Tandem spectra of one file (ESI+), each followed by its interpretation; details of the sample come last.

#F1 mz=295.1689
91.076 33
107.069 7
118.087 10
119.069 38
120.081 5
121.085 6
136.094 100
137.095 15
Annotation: Tentative composition C15H23N2O4+. This scan alone may not settle the call. Some main peaks are unassigned, so the spectrum may be mixed. tR 122 s.

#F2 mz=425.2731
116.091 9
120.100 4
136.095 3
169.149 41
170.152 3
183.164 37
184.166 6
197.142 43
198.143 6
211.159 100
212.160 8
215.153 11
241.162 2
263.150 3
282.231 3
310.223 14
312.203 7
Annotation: Tentative composition C21H37N4O5+. This scan alone may not settle the call. (p = 0.73). tR 171 s.
Ranked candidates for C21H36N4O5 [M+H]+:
CC(C)CC(N)C(=O)N1CCCC1C(=O)NC(C(=O)N1CCCC1C(=O)O)C(C)C (in silico) (0.09)
CCC(C)C(N)C(=O)N1CCCC1C(=O)NC(C(=O)N1CCCC1C(=O)O)C(C)C (in silico) (0.03)
other (0.88)
Peak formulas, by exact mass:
215.153 C9H19N4O2+
197.142 C9H17N4O+

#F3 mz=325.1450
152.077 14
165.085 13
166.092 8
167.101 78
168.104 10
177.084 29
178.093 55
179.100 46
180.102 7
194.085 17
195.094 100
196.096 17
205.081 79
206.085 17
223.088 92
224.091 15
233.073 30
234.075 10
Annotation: Tentative composition C20H21O4+. This scan alone may not settle the call. Some main peaks are unassigned, so the spectrum may be mixed. tR 424 s.

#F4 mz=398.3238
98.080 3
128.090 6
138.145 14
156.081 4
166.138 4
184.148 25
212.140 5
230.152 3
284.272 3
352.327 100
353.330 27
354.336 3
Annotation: Tentative composition C23H44NO4+. This scan alone may not settle the call. (p = 0.59). tR 436 s.
Peak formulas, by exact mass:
352.327 C22H42NO2+ loss of CH2O2

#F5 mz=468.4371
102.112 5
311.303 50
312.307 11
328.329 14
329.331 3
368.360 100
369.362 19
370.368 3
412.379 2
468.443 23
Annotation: Tentative composition C29H58NO3+. This scan alone may not settle the call. Some main peaks are unassigned, so the spectrum may be mixed. tR 531 s.

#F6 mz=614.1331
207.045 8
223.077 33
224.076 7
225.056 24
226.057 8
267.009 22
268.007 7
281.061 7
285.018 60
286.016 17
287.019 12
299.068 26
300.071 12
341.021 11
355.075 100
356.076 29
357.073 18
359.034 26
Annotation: Reads as siloxane background ion. This scan alone may not settle the call. (p = 0.93). tR 610 s.

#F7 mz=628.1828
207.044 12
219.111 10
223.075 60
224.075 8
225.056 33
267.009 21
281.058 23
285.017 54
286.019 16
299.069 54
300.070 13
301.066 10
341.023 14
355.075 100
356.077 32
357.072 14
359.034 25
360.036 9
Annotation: The ion is C27H34NO16+. This scan alone may not settle the call. (p = 0.92). tR 611 s.
Peak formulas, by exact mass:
355.075 C8H19O15+
299.069 C20H11O3+
225.056 C14H9O3+
223.075 C15H11O2+

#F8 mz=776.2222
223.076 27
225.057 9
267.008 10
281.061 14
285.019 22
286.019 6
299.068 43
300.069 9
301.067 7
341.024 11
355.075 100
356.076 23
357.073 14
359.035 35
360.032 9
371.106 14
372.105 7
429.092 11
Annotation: Reads as siloxane background ion. This scan alone may not settle the call. (p = 0.93). tR 674 s.

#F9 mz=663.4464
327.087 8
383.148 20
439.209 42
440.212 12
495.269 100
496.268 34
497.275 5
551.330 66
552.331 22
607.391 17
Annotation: Likely Tris(2,4-di-tert-butylphenyl)phosphate, CC(C)(C)c1ccc(OP(=O)(Oc2ccc(C(C)(C)C)cc2C(C)(C)C)Oc2ccc(C(C)(C)C)cc2C(C)(C)C)c(C(C)(C)C)c1 (C42H63O4P, [M+H]+). Likely class: Organic phosphoric acids and derivatives. (p = 0.83). tR 739 s.
Ranked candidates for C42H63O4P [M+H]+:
Tris(2,4-di-tert-butylphenyl)phosphate, CC(C)(C)c1ccc(OP(=O)(Oc2ccc(C(C)(C)C)cc2C(C)(C)C)Oc2ccc(C(C)(C)C)cc2C(C)(C)C)c(C(C)(C)C)c1 (0.83)
other (0.17)
Peak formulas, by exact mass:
607.391 C38H56O4P+ loss of C4H8
551.330 C34H48O4P+
495.269 C30H40O4P+
439.209 C26H32O4P+

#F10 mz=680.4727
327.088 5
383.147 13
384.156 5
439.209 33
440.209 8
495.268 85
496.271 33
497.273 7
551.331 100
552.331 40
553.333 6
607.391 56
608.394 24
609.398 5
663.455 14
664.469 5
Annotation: Tentative composition C42H67NO4P+. (p = 0.86). tR 742 s.
Peak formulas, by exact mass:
663.455 C42H64O4P+ loss of NH3
607.391 C38H56O4P+ loss of C4H11N
552.331 C33H47NO4P+
551.331 C34H48O4P+
495.268 C30H40O4P+
439.209 C26H32O4P+
383.147 C22H24O4P+

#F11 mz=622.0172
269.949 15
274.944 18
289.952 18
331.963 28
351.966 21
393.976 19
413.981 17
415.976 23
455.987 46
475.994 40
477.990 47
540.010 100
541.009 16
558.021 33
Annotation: Reads as inorganic or metal-containing ion. This scan alone may not settle the call. (p = 0.73). tR 794 s.

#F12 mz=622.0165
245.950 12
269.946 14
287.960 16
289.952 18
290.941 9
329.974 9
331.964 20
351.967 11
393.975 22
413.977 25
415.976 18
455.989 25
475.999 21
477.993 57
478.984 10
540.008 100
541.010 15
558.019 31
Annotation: Reads as inorganic or metal-containing ion. This scan alone may not settle the call. (p = 0.70). tR 797 s.

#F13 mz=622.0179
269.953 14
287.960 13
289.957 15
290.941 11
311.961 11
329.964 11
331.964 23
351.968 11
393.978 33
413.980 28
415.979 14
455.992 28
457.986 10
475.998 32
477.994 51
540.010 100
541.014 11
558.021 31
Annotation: Reads as inorganic or metal-containing ion. This scan alone may not settle the call. (p = 0.78). tR 833 s.

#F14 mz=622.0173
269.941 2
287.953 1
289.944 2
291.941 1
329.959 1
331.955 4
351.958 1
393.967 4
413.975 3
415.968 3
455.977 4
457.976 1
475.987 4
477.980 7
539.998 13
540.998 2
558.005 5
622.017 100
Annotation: Reads as inorganic or metal-containing ion. (p = 0.80). tR 839 s.

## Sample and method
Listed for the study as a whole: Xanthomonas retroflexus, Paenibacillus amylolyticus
Mass spectrometer: microTOF LC
Sample metadata: time: 24 h; medium: 50% tryptic soy agar; extract: pooled methanol, butanol and ethyl acetate
Title: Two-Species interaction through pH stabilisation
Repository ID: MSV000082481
